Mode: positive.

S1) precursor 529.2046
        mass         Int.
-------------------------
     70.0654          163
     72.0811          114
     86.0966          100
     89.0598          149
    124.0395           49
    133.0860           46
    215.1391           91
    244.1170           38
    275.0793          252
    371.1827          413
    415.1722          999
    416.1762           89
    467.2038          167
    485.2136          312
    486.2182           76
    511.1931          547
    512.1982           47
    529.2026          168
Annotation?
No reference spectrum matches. Candidate ion formulas, none certain: C23H33N2O12+ 0.18. Precursor loses H2O to 511.1931, CO2 to 485.2136. Fragments with one fitting formula: 89.0598 C4H9O2+, 86.0966 C5H12N+, 72.0811 C4H10N+, 70.0654 C4H8N+. Possible markers: 70.0654 (proline immonium). Retention 2.8 min.

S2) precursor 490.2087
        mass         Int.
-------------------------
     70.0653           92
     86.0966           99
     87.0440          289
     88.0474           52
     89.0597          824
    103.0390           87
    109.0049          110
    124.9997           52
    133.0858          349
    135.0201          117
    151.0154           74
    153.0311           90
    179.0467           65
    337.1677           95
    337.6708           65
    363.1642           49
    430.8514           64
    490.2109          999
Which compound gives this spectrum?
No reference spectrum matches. No formula scored well. Fragments with one fitting formula: 103.0390 C4H7O3+, 89.0597 C4H9O2+, 87.0440 C4H7O2+, 86.0966 C5H12N+, 70.0653 C4H8N+. Possible markers: 89.0597 (polyethylene glycol unit). Retention 3.1 min.

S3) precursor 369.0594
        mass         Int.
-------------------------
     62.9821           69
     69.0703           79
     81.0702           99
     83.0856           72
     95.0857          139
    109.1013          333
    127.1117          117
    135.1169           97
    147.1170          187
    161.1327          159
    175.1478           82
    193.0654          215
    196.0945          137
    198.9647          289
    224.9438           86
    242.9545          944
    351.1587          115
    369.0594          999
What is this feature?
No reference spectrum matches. Candidate ion formulas, none certain: C14H18KO9+ 0.08. Fragments with one fitting formula: 161.1327 C12H17+, 147.1170 C11H15+, 135.1169 C10H15+, 127.1117 C8H15O+, 109.1013 C8H13+, 95.0857 C7H11+, 83.0856 C6H11+, 81.0702 C6H9+, 69.0703 C5H9+. Retention 2.0 min.

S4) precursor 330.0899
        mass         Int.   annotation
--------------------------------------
     70.0653           43     C4H8N+
     72.0809           33    C4H10N+
     84.0809           34    C5H10N+
     86.0965           54
     87.0440           44    C4H7O2+
     89.0596          128
    108.0443          168    C6H6NO+
    133.0856           43
    164.0580           40 C8H8N2O2+•
    179.0273          166  C8H7N2OS+
    180.0347           65 C8H8N2OS+•
    181.0430          389  C8H9N2OS+
    183.0776           58
    205.0910           57
    227.1040           33
    285.0674           34
    312.0800           72 C16H14N3O2S+ loss of H2O
    330.0901          999 C16H16N3O3S+ (precursor)
Which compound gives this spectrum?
Tentative composition C16H16N3O3S+. Retention 2.9 min.

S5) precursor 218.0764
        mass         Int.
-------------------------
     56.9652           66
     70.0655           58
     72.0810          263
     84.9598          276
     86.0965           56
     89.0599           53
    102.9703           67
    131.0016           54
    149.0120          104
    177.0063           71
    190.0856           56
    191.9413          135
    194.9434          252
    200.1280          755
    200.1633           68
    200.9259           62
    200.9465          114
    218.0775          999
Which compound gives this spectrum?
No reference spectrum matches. No formula scored well. Fragments with one fitting formula: 89.0599 C4H9O2+. Retention 2.0 min.

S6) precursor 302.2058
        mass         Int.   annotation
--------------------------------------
     86.0964          719    C5H12N+
    132.1018          132  C6H14NO2+
    143.1178          999  C7H15N2O+
    144.1214           37
    171.1127          197 C8H15N2O2+
Identity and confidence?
Tentatively Gly-Leu-Ile, CCC(C)C(NC(=O)C(CC(C)C)NC(=O)CN)C(=O)O or a related isomer (C14H27N3O4, [M+H]+). Retention 2.9 min.
Ranked candidates for C14H27N3O4 [M+H]+: Gly-Ile-Ile, CCC(C)C(NC(=O)C(NC(=O)CN)C(C)CC)C(=O)O 0.17; Gly-Leu-Ile, CCC(C)C(NC(=O)C(CC(C)C)NC(=O)CN)C(=O)O 0.05; Gly-Ile-Leu, CCC(C)C(NC(=O)CN)C(=O)NC(CC(C)C)C(=O)O 0.04; other 0.74

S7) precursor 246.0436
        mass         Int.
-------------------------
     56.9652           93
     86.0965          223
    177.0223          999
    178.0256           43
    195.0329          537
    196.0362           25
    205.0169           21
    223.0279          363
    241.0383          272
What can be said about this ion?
Likely calcium adduct ion: CaC11H12NO3+. Retention 2.3 min.

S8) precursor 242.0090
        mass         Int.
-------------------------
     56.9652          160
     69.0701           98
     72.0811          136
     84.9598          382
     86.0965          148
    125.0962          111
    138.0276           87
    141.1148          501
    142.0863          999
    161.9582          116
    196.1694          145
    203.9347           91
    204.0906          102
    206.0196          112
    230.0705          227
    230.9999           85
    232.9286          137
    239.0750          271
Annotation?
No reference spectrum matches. No formula scored well. Retention 1.9 min.

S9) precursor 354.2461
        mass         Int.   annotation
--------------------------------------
     73.0285           92    C3H5O2+
     87.0441           78    C4H7O2+
     89.0597          535    C4H9O2+
    130.0650          179
    133.0858          320
    150.0550          271   C8H8NO2+
    152.0704          260  C8H10NO2+
    163.0868          100
    205.0906          137
    207.0764           68
    225.0868          143
    227.1040          999
    267.1124           86
    275.1168           97
    281.1276          184
    293.1272           71
    310.1540           87
    354.2481          673 C16H36NO7+ (precursor)
What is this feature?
Ion formula C16H36NO7+; adduct and structure open. A better scan would help confirm this. Retention 2.6 min.

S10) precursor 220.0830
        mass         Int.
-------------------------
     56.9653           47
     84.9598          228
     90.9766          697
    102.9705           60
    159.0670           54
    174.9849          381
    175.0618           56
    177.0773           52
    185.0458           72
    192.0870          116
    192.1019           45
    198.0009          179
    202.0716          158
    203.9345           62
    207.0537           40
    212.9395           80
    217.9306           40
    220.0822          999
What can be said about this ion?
Tentative composition C9H10N5O2+. A better scan would help confirm this. Much of the strong signal is not assigned to this ion. Retention 1.7 min.

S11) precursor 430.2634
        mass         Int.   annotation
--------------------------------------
     59.0496           23
     73.0650           27
     86.0965           37
     87.0441           78    C4H7O2+
     89.0597          501    C4H9O2+
    103.0389          725    C4H7O3+
    131.0702          999   C6H11O3+
    132.0734           32
    133.0858          327
    140.0164           66
    156.0113           40
    175.0965          144   C8H15O4+
    177.1122           79   C8H17O4+
    182.0269           26
    198.0211           30
    216.1233           22
    307.1882           27
    413.2376           54 C18H37O10+ loss of NH3
Identity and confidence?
Tentatively CCOC(=O)COCCOCCOCCOCCOCCOCCOCCO (C18H36O10, [M+NH4]+). Retention 3.1 min.
Ranked candidates for C18H36O10 [M+NH4]+: CCOC(=O)COCCOCCOCCOCCOCCOCCOCCO 0.64; OCCOCCOCCOC=COCCOCCOCCOCCOCCO 0.06; COC(=O)CCOCCOCCOCCOCCOCCOCCOCCO 0.04; other 0.26

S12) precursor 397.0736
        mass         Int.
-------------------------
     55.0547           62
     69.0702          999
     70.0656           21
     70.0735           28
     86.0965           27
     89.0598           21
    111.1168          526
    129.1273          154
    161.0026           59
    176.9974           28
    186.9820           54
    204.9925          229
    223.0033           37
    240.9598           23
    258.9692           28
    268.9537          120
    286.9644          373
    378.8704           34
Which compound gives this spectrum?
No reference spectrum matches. No formula scored well. Fragments with one fitting formula: 129.1273 C8H17O+, 111.1168 C8H15+, 69.0702 C5H9+, 55.0547 C4H7+. Retention 2.2 min.

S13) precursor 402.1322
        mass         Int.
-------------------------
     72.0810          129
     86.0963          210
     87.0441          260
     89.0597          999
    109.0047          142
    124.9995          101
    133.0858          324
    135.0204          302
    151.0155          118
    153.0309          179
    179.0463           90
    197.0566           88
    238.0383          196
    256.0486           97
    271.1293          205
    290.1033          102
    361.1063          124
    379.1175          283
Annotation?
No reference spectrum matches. No formula scored well. Fragments with one fitting formula: 89.0597 C4H9O2+, 87.0441 C4H7O2+, 86.0963 C5H12N+, 72.0810 C4H10N+. Possible markers: 89.0597 (polyethylene glycol unit), 86.0963 (leucine or isoleucine immonium). Retention 2.8 min.

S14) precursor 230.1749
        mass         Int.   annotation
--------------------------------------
     56.9659           27
     69.0708           24
     70.0661           27
     72.0810          144    C4H10N+
     74.0602           34
     84.0808           26
     84.9597           99
     86.0965          108    C5H12N+
    102.9704           21
    145.1335           23
    166.1591           84 C11H20N+ loss of CH2O2 + H2O
    184.1696          999 C11H22NO+ loss of CH2O2
    185.1732           67
    192.9102           24
    201.0796           31
    203.0224           28
    219.0906           35
    230.1745           91 C12H24NO3+ (precursor)
Identity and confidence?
Likely formula C12H23NO3 ([M+H]+, ion C12H24NO3+). Retention 2.7 min.

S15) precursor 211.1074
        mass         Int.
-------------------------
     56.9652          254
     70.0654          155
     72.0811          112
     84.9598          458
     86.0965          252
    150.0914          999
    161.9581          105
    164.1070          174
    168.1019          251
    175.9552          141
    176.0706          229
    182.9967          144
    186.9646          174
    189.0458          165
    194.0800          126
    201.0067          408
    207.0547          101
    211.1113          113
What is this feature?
Likely formula C10H14N2O3 ([M+H]+, ion C10H15N2O3+). Retention 1.7 min.

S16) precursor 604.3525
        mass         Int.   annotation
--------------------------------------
     58.0656          162
     59.0608           70
     69.0338           33
     70.0654           65
     85.0286          131    C4H5O2+
     87.0443          273    C4H7O2+
     89.0597          999    C4H9O2+
     99.0439           51    C5H7O2+
    111.0439           43    C6H7O2+
    129.0543          547    C6H9O3+
    133.0856          607
    155.0699           54   C8H11O3+
    173.0809           50   C8H13O4+
    177.1112           45   C8H17O4+
    181.8425           32
    293.1419          322 C19H19NO2+•
    330.1620          368 C23H22O2+•
    330.6634          120
What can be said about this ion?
Tentative composition C26H54NO14+. Retention 2.9 min.

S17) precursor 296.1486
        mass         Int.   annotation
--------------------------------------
     70.0654          225     C4H8N+
     84.9598           22
     87.0441           48    C4H7O2+
     89.0597           38
    116.0706          999  C5H10NO2+
    117.0739           33
    181.0859          148  C10H13O3+
    232.9281           70
    250.9386           41
    268.0854           38
Best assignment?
Likely formula C15H21NO5 ([M+H]+, ion C15H22NO5+). Retention 2.4 min.

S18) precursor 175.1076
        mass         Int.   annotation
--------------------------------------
     56.9652           41
     84.9598           84
     86.0965          999 C5H12N+ loss of C2H3NO3
     87.0440           23
     87.0998           32
     97.0076           29
    106.9919           44
    125.0025          129
    129.1021           76 C6H13N2O+ loss of CH2O2
    132.1018          180 C6H14NO2+ loss of HNCO
    146.0413           41
    158.0029           26
    163.9627           61
Best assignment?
Tentative composition C7H15N2O3+. This ion alone may not settle the call. Retention 1.4 min.

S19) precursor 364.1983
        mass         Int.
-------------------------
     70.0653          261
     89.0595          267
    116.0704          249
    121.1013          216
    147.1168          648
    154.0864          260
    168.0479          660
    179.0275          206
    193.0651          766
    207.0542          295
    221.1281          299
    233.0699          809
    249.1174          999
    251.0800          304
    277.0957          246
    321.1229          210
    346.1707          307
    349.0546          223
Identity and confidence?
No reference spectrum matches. No formula scored well. Fragments with one fitting formula: 154.0864 C8H12NO2+, 147.1168 C11H15+, 121.1013 C9H13+, 116.0704 C5H10NO2+, 89.0595 C4H9O2+, 70.0653 C4H8N+. Possible markers: 89.0595 (polyethylene glycol unit), 70.0653 (proline immonium). Retention 2.7 min.

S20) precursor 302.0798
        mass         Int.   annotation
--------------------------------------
     56.0499           56     C3H6N+
     85.0397           24
     86.0964           31
     89.0598           42    C4H9O2+
     97.0760           23
    100.0995          215
    116.0708           36
    125.0234          600 C6H5O3+ from *Cc1ccc(C(=O)O)o1
    128.0818           32
    131.0638          999  C5H11N2S+
    132.0676           26
    133.0856           25
    185.0266           49 C8H9O3S+ from *CCSCc1ccc(C(=O)O)o1
    237.0109           22
    256.0866           32
    256.1912           23
    284.1287           57
    302.0793           82 C11H16N3O5S+ (precursor)
Which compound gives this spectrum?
[M+H]+ of C11H15N3O5S, probably CNC(=C[N+](=O)[O-])NCCSCc1ccc(C(=O)O)o1. Class: Furans. Retention 1.9 min.
Ranked candidates for C11H15N3O5S [M+H]+: CNC(=C[N+](=O)[O-])NCCSCc1ccc(C(=O)O)o1 0.75; other 0.25

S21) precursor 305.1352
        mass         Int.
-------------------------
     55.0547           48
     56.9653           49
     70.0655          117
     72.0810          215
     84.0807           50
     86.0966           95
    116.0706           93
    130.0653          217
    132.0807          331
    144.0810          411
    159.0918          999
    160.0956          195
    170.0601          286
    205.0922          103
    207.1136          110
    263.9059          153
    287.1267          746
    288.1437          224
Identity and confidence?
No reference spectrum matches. No formula scored well. Fragments with one fitting formula: 116.0706 C5H10NO2+, 86.0966 C5H12N+, 84.0807 C5H10N+, 72.0810 C4H10N+, 70.0655 C4H8N+. Retention 2.4 min.

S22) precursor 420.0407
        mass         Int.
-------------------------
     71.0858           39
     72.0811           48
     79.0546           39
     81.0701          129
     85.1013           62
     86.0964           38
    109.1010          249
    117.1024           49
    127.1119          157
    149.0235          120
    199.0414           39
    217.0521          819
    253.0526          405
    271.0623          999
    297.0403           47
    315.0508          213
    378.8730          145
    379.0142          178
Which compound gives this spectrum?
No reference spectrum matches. No formula scored well. Fragments with one fitting formula: 127.1119 C8H15O+, 109.1010 C8H13+, 85.1013 C6H13+, 81.0701 C6H9+. Retention 2.0 min.

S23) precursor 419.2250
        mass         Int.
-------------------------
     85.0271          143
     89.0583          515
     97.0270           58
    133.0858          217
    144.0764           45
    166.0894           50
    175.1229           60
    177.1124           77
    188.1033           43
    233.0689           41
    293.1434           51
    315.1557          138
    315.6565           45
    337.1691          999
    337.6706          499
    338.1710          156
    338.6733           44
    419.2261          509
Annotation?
Tentative composition C18H36NaO9+. This ion alone may not settle the call. Retention 2.9 min.

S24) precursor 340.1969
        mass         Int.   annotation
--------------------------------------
     70.0654           61     C4H8N+
     73.0287           85    C3H5O2+
     84.9598           36
     85.0285           96    C4H5O2+
     86.0965           60    C5H12N+
     87.0439          158    C4H7O2+
     89.0597          467    C4H9O2+
    100.0757           65   C5H10NO+
    102.0549          999   C4H8NO2+
    103.0390          101    C4H7O3+
    110.0713          265
    124.0755          178   C7H10NO+
    129.0547          224    C6H9O3+
    131.0700           63   C6H11O3+
    133.0859          214
    180.0768           85
    251.1505           35
    340.1960          183 C14H30NO8+ (precursor)
What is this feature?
Likely formula C14H29NO8 ([M+H]+, ion C14H30NO8+). Class: Carboxylic acids and derivatives. A better scan would help confirm this. Retention 1.9 min.
Ranked candidates for C14H29NO8 [M+H]+: NC(=O)COCCOCCOCCOCCOCCOCCO 0.25; CNC(=O)OCCOCCOCCOCCOCCOCCO 0.15; NCC(=O)OCCOCCOCCOCCOCCOCCO 0.14; other 0.46

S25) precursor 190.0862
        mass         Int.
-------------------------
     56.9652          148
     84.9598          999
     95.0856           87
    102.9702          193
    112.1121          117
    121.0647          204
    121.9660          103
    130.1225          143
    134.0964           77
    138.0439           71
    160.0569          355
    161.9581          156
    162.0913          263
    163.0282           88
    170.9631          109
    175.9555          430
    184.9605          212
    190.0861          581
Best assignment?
Tentative composition C11H12NO2+. This ion alone may not settle the call. Much of the strong signal is not assigned to this ion. Retention 1.9 min.

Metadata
Organism: Homo sapiens
Acquired on: Q Exactive
Study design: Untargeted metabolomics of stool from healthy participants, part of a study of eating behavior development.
Run details: extract: ethanol-water (9:1); clinical group: healthy; material: stool; method: C18 RP-UHPLC, Q Exactive, positive mode
Dataset: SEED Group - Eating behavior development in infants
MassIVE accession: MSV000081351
